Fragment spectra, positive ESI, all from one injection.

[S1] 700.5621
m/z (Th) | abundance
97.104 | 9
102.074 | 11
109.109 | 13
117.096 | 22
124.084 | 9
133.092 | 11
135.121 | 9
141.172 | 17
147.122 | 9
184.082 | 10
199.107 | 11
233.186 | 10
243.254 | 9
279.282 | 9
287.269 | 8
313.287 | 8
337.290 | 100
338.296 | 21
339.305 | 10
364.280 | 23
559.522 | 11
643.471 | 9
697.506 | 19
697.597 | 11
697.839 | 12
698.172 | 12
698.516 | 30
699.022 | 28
Best ion formula, uncertain: C40H79NO6P+. Another ion of the same compound would help confirm this. Much of the strong signal is not assigned to this ion. Retention 13.6 min.

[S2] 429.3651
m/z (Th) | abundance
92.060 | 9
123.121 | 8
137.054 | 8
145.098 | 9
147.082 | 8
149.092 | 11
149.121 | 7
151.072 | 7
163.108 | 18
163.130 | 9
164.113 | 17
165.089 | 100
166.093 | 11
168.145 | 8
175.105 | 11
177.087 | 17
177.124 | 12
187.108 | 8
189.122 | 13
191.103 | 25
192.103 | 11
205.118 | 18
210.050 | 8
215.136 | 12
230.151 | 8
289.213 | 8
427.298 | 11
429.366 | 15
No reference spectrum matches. Tentative formulas, best first: C24H49N2O4+, score 0.09. Retention 13.6 min.

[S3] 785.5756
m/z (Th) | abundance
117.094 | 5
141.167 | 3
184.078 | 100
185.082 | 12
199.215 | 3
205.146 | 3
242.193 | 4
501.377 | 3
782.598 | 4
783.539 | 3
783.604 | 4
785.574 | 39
Best ion formula, uncertain: C43H82N2O8P+. Much of the strong signal is not assigned to this ion. Retention 13.7 min.

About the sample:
Source: Homo sapiens
MS platform: maXis
Method: aqueous extract, maXis
Material: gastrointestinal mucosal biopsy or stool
Title: Human dataset
